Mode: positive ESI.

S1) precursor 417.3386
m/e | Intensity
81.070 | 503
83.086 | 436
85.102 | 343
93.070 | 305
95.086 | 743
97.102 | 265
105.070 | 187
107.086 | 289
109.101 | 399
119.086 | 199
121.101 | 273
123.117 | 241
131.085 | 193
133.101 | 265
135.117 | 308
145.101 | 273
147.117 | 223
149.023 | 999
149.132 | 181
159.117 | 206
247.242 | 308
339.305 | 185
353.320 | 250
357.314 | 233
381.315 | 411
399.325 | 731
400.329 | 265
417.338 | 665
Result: Fragments with one fitting formula: 109.101 C8H13+, 95.086 C7H11+, 85.102 C6H13+, 83.086 C6H11+, 81.070 C6H9+. No confident formula. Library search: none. RT 5.7 min.

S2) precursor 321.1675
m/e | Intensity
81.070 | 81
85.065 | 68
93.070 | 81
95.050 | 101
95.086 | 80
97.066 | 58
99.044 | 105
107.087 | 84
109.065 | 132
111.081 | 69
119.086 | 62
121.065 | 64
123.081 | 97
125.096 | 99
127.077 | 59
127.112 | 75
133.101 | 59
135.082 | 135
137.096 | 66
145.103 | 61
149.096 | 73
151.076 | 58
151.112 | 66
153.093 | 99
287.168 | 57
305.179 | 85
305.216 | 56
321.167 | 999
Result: Tentative composition C16H26NaO5+. This ion alone may not settle the call. Confidence 0.61. RT 3.4 min.

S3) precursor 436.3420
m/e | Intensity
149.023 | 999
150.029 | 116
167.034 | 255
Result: C26H46NO4+; most likely C26H42O4 as [M+NH4]+. No structure assigned. Likely class: Benzene and substituted derivatives. Confidence 0.84. RT 9.0 min.
Chance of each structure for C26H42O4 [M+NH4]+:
  Dinonyl phthalate, CCCCCCCCCOC(=O)c1ccccc1C(=O)OCCCCCCCCC (10%)
  dinonan-2-yl benzene-1,3-dicarboxylate, CCCCCCCC(C)OC(=O)c1cccc(C(=O)OC(C)CCCCCCC)c1 (3%)
  Di(2,6-dimethyl-4-heptyl) phthalate, CC(C)CC(CC(C)C)OC(=O)c1ccccc1C(=O)OC(CC(C)C)CC(C)C (3%)
  none of these (84%)

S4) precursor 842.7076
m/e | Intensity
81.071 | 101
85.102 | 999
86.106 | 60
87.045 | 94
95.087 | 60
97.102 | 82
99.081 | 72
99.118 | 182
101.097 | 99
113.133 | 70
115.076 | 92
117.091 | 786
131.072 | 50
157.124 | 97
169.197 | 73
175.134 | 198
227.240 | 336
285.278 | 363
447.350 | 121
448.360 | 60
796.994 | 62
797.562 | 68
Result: Fragments with one fitting formula: 117.091 C6H13O2+, 85.102 C6H13+. No confident formula. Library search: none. RT 7.3 min.

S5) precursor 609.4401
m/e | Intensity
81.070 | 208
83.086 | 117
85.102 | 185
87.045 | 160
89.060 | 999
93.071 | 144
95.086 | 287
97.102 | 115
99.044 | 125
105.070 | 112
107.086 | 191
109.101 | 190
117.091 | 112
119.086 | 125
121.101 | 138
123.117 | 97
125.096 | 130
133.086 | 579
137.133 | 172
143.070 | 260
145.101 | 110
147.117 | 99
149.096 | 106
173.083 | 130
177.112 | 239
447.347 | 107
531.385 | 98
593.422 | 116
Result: Fragments with one fitting formula: 143.070 C7H11O3+, 133.086 C6H13O3+, 95.086 C7H11+, 89.060 C4H9O2+, 81.070 C6H9+. Commonly read as 133.086 (polyethylene glycol unit), 89.060 (polyethylene glycol unit), though other structures fit. No confident formula. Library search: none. RT 5.7 min.

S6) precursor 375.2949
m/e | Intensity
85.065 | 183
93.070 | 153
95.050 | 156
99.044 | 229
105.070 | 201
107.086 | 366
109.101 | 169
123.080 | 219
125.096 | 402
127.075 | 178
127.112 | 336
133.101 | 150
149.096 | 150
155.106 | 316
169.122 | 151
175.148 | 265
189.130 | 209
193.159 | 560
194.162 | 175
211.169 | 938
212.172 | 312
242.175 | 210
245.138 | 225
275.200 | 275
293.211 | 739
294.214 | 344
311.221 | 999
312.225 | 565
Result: Fragments with one fitting formula: 155.106 C9H15O2+, 127.112 C8H15O+, 107.086 C8H11+, 105.070 C8H9+, 99.044 C5H7O2+. No confident formula. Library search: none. RT 3.4 min.

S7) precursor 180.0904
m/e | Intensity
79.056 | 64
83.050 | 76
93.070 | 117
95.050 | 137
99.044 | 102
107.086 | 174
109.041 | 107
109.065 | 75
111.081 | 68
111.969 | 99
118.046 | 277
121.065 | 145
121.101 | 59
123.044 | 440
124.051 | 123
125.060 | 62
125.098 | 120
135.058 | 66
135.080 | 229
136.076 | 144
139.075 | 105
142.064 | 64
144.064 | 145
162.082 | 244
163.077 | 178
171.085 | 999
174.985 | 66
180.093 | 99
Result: Fragments with one fitting formula: 136.076 C8H10NO+, 121.065 C8H9O+, 111.081 C7H11O+, 109.065 C7H9O+, 107.086 C8H11+. No confident formula. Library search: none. RT 1.0 min.

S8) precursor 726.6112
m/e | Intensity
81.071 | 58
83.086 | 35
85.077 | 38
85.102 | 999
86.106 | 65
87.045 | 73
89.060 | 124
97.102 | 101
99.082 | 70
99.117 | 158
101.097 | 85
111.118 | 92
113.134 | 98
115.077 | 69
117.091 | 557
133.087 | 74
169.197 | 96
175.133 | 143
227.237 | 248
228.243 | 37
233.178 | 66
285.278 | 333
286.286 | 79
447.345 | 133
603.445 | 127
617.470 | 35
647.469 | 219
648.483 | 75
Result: Tentative composition C39H84NO10+. Confidence 0.67. RT 6.7 min.
Chance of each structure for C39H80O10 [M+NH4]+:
  CCCCCCCCCCCCOCC(C)OCC(C)OCC(C)OCC(C)OCC(C)OCC(C)OCC(C)OCC(C)OCC(C)O (in silico) (13%)
  CCCCCCCCCCCCOC(C)COC(C)COC(C)COC(C)COC(C)COC(C)COC(C)COC(C)COC(C)CO (6%)
  CCCCCCCCCCCCCCCOCC(C)OCC(C)OCC(C)OCC(C)OCC(C)OCC(C)OCCOCCOCCO (4%)
  none of these (77%)

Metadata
Listed for the study as a whole: Homo sapiens, environmental samples
Acquired on: Orbitrap (Q-Exactive)
Preparation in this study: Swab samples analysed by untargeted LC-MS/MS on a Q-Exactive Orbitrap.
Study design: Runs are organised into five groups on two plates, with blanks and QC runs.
Material: swab
